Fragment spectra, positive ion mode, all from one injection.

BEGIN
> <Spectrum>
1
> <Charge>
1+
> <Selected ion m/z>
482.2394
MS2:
115.0392 <5> [C5H7O3+]
135.1168 <7> [C10H15+]
160.1122 <14> [C11H14N+]
216.1750 <100> [C15H22N+]
234.1859 <8> [C15H24NO+]
482.2387 <18> [C24H36NO9+ (precursor)]
END
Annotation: Tentative composition C24H36NO9+. (p = 0.51). Retention time: 2.4 min.

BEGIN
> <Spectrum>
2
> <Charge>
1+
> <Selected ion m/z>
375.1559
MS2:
120.0808 <47> [C8H10N+]
121.0883 <7>
125.0964 <4> [C8H13O+]
138.0914 <100> [C8H12NO+]
165.9219 <4>
166.0871 <5> [C9H12NO2+]
210.0741 <5>
257.7788 <5>
263.9176 <4>
301.1166 <5>
329.1497 <26> [C18H21N2O4+ loss of CH2O2]
347.1613 <16> [C18H23N2O5+ loss of CO]
END
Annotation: Likely formula C19H22N2O6 ([M+H]+, ion C19H23N2O6+). (p = 0.73). Retention time: 2.3 min.

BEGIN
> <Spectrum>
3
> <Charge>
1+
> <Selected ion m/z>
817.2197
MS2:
119.0492 <7> [C8H7O+]
147.0441 <9> [C9H7O2+]
175.0391 <39> [C10H7O3+]
207.0654 <100> [C11H11O4+]
299.0548 <20> [C16H11O6+]
329.0656 <33> [C17H13O7+]
351.1078 <6> [C17H19O8+]
353.0660 <16> [C19H13O7+]
383.0767 <8> [C20H15O8+]
395.0766 <7> [C21H15O8+]
413.0870 <5> [C21H17O9+]
431.0975 <8> [C21H19O10+]
449.1078 <9> [C21H21O11+]
END
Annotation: [M+H]+ of C38H40O20; a weak lead is 7-O-(6-sinapoylglucosyl)isoorientin, COc1cc(C=CC(=O)OCC2OC(Oc3cc4oc(-c5ccc(O)c(O)c5)cc(=O)c4c(O)c3C3OC(CO)C(O)C(O)C3O)C(O)C(O)C2O)cc(OC)c1O or something close to it. Class: Flavonoids. (p = 0.53). Retention time: 2.4 min.
Structure candidates for C38H40O20 [M+H]+, most likely first: 7-O-(6-sinapoylglucosyl)isoorientin, COc1cc(C=CC(=O)OCC2OC(Oc3cc4oc(-c5ccc(O)c(O)c5)cc(=O)c4c(O)c3C3OC(CO)C(O)C(O)C3O)C(O)C(O)C2O)cc(OC)c1O 27%; none of these 73%

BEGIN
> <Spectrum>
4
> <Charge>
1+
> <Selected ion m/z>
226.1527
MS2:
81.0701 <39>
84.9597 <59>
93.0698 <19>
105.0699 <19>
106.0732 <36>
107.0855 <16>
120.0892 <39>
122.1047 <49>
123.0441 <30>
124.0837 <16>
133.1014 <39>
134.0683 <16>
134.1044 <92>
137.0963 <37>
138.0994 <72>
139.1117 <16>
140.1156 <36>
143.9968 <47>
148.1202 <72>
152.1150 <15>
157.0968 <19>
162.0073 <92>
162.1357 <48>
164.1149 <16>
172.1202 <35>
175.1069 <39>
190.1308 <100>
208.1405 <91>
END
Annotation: The ion is C13H21O3+. What was isolated is the M+1 isotope of that ion. Retention time: 2.3 min.

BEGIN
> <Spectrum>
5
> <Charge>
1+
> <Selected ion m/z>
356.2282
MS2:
89.0598 <27> [C4H9O2+]
107.0703 <28> [C4H11O3+]
126.9456 <6>
163.1328 <100> [C8H19O3+]
END
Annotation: Tentative composition C15H34NO8+. (p = 0.70). Retention time: 2.2 min.

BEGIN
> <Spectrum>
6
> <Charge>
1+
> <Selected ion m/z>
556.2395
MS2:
91.0545 <12> [C7H7+]
119.0493 <37> [C8H7O+]
131.0493 <30> [C9H7O+]
133.0648 <9> [C9H9O+]
137.0598 <100> [C8H9O2+]
147.0437 <17> [C9H7O2+]
149.0598 <7> [C9H9O2+]
151.0755 <32> [C9H11O2+]
161.0599 <31> [C10H9O2+]
162.0676 <10> [C10H10O2+•]
163.0755 <42> [C10H11O2+]
175.0755 <31> [C11H11O2+]
179.0702 <26> [C10H11O3+]
187.0750 <21> [C12H11O2+]
193.0862 <16> [C11H13O3+]
205.0855 <13> [C12H13O3+]
279.1012 <10> [C18H15O3+]
309.1118 <27>
311.1285 <16>
341.1398 <8>
END
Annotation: [M+NH4]+ of C26H34O12; a weak lead is COc1cc(C(OC2OC(CO)C(O)C(O)C2O)C(CO)Oc2ccc(C=CCO)cc2OC)ccc1O or something close to it. (p = 0.53). Retention time: 2.2 min.
Structure candidates for C26H34O12 [M+NH4]+, most likely first: Citrusin A, COc1cc(C=CCO)ccc1OC(CO)C(O)c1ccc(OC2OC(CO)C(O)C(O)C2O)c(OC)c1 30%; COc1ccc(C(OC2OC(CO)C(O)C(O)C2O)C(CO)Oc2ccc(C=CCO)cc2OC)cc1O 13%; COc1cc(C(OC2OC(CO)C(O)C(O)C2O)C(CO)Oc2ccc(C=CCO)cc2OC)ccc1O 11%; COc1cc(C(O)C(CO)Oc2ccc(C=CCOC3OC(CO)C(O)C(O)C3O)cc2OC)ccc1O 7%; COc1cc(C(O)C(COC2OC(CO)C(O)C(O)C2O)Oc2ccc(C=CCO)cc2OC)ccc1O 7%; none of these 32%

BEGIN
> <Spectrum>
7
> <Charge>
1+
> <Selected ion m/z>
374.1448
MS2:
81.0337 <9> [C5H5O+]
85.0285 <49> [C4H5O2+]
87.0078 <16> [C3H3O3+]
91.0543 <100> [C7H7+]
97.0285 <21> [C5H5O2+]
99.0441 <7> [C5H7O2+]
105.0183 <42> [C3H5O4+]
109.0285 <18> [C6H5O2+]
127.0390 <52> [C6H7O3+]
145.0497 <21> [C6H9O4+]
159.0288 <13> [C6H7O5+]
159.1169 <24> [C12H15+]
177.1275 <50> [C12H17O+]
195.1025 <9> [C11H15O3+]
231.0502 <15> [C9H11O7+]
END
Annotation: [M+NH4]+ of C16H20O9; a weak lead is O=C(O)CC(=O)OCC1OC(OCc2ccccc2)C(O)C(O)C1O or something close to it. (p = 0.64). Retention time: 2.3 min.
Structure candidates for C16H20O9 [M+NH4]+, most likely first: O=C(O)CC(=O)OCC1OC(OCc2ccccc2)C(O)C(O)C1O 64%; none of these 36%

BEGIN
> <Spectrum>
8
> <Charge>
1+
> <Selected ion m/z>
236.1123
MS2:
97.0647 <13> [C6H9O+]
115.0754 <36> [C6H11O2+]
159.0654 <100> [C7H11O4+ loss of C2H7NO2]
172.0397 <4>
END
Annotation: Likely formula C9H14O6 ([M+NH4]+, ion C9H18NO6+). (p = 0.84). Retention time: 2.4 min.
Structure candidates for C9H14O6 [M+NH4]+, most likely first: triacetin, CC(=O)OCC(COC(C)=O)OC(C)=O 22%; none of these 78%

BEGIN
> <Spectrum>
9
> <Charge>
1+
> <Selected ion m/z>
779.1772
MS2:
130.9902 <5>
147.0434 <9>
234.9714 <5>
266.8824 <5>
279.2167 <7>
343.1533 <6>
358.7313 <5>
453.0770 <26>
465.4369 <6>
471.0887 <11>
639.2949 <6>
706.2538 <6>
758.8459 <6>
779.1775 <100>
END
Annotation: Tentative composition C36H36NaO18+. This scan alone may not settle the call. Retention time: 2.5 min.

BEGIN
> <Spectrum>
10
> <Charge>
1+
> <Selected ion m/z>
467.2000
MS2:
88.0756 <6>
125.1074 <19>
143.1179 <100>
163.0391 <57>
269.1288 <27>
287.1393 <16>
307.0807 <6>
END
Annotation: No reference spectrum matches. Tentative formulas, best first: C18H27N8O7+ (score 0.09, explains 100%). By mass alone: 143.1179 C7H15N2O+, 125.1074 C7H13N2+, 88.0756 C4H10NO+. Retention time: 2.5 min.

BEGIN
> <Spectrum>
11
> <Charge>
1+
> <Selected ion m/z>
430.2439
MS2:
85.0288 <4> [C4H5O2+]
127.0380 <4>
137.0959 <24> [C9H13O+]
163.0390 <21> [C9H7O3+]
163.1122 <6> [C11H15O+]
205.1227 <7> [C13H17O2+]
223.1330 <100> [C13H19O3+]
233.1178 <5> [C14H17O3+]
END
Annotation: Tentative composition C21H36NO8+. (p = 0.66). Retention time: 2.3 min.

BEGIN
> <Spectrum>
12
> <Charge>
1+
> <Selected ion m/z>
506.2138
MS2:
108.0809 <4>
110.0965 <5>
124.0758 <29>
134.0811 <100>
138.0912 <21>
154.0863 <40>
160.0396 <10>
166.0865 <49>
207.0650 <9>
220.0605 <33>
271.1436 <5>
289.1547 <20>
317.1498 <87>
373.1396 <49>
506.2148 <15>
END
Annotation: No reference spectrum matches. Tentative formulas, best first: C24H32N3O9+ (score 0.32, explains 100%). By mass alone: 154.0863 C8H12NO2+, 138.0912 C8H12NO+, 134.0811 C5H12NO3+, 124.0758 C7H10NO+, 110.0965 C7H12N+. Retention time: 2.3 min.

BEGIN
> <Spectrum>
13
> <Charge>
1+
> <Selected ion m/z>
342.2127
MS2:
85.0286 <8> [C4H5O2+]
89.0598 <37> [C4H9O2+]
101.0962 <12> [C6H13O+]
107.0703 <44> [C4H11O3+]
163.1330 <100> [C8H19O3+]
END
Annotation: [M+NH4]+ of C14H28O8; probably CCCCOCCOCCOC1OC(CO)C(O)C(O)C1O or a near isomer. Class: Organooxygen compounds. (p = 0.74). Retention time: 2.2 min.
Structure candidates for C14H28O8 [M+NH4]+, most likely first: CCCCOCCOCCOC1OC(CO)C(O)C(O)C1O 74%; none of these 26%

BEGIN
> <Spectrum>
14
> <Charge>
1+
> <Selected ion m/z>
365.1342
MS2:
166.0869 <5> [C9H12NO2+]
245.0922 <21> [C13H13N2O3+]
259.1070 <5> [C14H15N2O3+]
263.1027 <25> [C13H15N2O4+]
287.1024 <21> [C15H15N2O4+ loss of C2H6O3]
291.0978 <7> [C14H15N2O5+ loss of C3H6O2]
305.1130 <100> [C15H17N2O5+ loss of C2H4O2]
323.1235 <36> [C15H19N2O6+ loss of C2H2O]
333.1092 <19> [C16H17N2O6+ loss of CH4O]
365.1329 <76> [C17H21N2O7+ (precursor)]
END
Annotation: Likely formula C17H20N2O7 ([M+H]+, ion C17H21N2O7+). (p = 0.89). Retention time: 2.3 min.

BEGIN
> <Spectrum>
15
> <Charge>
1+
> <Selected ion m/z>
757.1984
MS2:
145.0285 <6> [C9H5O2+]
163.0391 <100> [C9H7O3+]
283.0599 <32> [C16H11O5+]
307.0822 <6> [C15H15O7+]
309.0750 <5> [C18H13O5+]
313.0704 <49> [C17H13O6+]
337.0706 <22> [C19H13O6+]
361.0712 <4> [C21H13O6+]
367.0816 <11> [C20H15O7+]
379.0815 <10> [C21H15O7+]
397.0921 <8> [C21H17O8+]
415.1026 <11> [C21H19O9+]
433.1132 <11> [C21H21O10+]
END
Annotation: [M+H]+ of C36H36O18; a weak lead is O=C(C=Cc1ccc(O)c(O)c1)OCC1OC(OC2C(c3c(O)cc4oc(-c5ccc(O)cc5)cc(=O)c4c3O)OC(CO)C(O)C2O)C(O)C(O)C1O or something close to it. Class: Flavonoids. (p = 0.53). Retention time: 2.5 min.
Structure candidates for C36H36O18 [M+H]+, most likely first: O=C(C=Cc1ccc(O)c(O)c1)OCC1OC(OC2C(c3c(O)cc4oc(-c5ccc(O)cc5)cc(=O)c4c3O)OC(CO)C(O)C2O)C(O)C(O)C1O 23%; Isovitexin 7-O-(6'''-caffeoyl)-glucopyranoside, O=C(C=Cc1ccc(O)c(O)c1)OCC1OC(Oc2cc3oc(-c4ccc(O)cc4)cc(=O)c3c(O)c2C2OC(CO)C(O)C(O)C2O)C(O)C(O)C1O 8%; none of these 69%

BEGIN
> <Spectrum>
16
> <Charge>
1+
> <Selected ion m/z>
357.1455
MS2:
172.0394 <40> [C10H6NO2+]
204.0658 <100> [C11H10NO3+]
END
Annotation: Tentative composition C19H21N2O5+. Another ion of the same compound would help confirm this. (p = 0.60). Retention time: 2.5 min.

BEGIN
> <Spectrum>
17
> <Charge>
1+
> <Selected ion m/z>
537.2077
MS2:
85.0287 <4> [C4H5O2+]
136.0759 <4> [C8H10NO+]
138.0915 <5> [C8H12NO+]
148.0392 <18> [C8H6NO2+]
166.0500 <5> [C8H8NO3+]
166.0865 <15> [C9H12NO2+]
172.0395 <9> [C10H6NO2+]
190.0500 <5> [C10H8NO3+]
204.0657 <100> [C11H10NO3+]
255.1125 <10> [C15H15N2O2+]
273.1234 <15> [C15H17N2O3+]
283.1079 <12> [C16H15N2O3+]
301.1180 <75> [C16H17N2O4+]
319.1286 <7> [C16H19N2O5+]
343.1288 <38> [C18H19N2O5+]
357.1443 <13> [C19H21N2O5+]
END
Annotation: Likely formula C25H32N2O11 ([M+H]+, ion C25H33N2O11+). (p = 0.70). Retention time: 2.3 min.

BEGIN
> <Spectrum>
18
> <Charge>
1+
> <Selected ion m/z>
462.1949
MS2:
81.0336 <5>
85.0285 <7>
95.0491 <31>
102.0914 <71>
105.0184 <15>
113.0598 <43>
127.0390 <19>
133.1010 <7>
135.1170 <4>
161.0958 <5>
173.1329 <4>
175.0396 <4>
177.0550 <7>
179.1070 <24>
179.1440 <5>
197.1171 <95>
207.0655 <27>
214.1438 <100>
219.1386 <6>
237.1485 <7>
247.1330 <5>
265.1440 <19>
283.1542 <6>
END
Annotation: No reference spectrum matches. Tentative formulas, best first: C24H32NO6S+ (score 0.76, explains 100%); C18H33NNaO11+ (score 0.22, explains 100%). Under C24H32NO6S+: fragment formulas: 283.1542 C15H23O5+, 265.1440 C15H21O4+, 247.1330 C15H19O3+, 237.1485 C14H21O3+, 219.1386 C14H19O2+, 214.1438 C11H20NO3+, 207.0655 C11H11O4+, 197.1171 C11H17O3+, 179.1440 C12H19O+, 179.1070 C11H15O2+, 177.0550 C10H9O3+, 175.0396 C10H7O3+, 173.1329 C13H17+, 161.0958 C11H13O+, 135.1170 C10H15+, 133.1010 C10H13+, 127.0390 C6H7O3+, 113.0598 C6H9O2+, 105.0184 C3H5O4+, 102.0914 C5H12NO+, 95.0491 C6H7O+, 85.0285 C4H5O2+, 81.0336 C5H5O+. Retention time: 2.5 min.

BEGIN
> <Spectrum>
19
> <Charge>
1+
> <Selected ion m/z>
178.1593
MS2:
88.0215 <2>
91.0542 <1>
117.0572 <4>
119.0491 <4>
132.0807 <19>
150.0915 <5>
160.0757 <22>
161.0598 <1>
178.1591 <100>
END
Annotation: Tentative composition C12H20N+. The call may need more than this one scan. Retention time: 2.4 min.

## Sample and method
Species: Cucumis melo
MS platform: q-exactive
Study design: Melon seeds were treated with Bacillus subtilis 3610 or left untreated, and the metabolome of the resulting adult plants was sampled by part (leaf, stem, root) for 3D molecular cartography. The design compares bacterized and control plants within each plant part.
Material: leaf
Treatment: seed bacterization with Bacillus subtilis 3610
Time: 45 days plant
Data set: Bacterized plants 2 - control and 3610
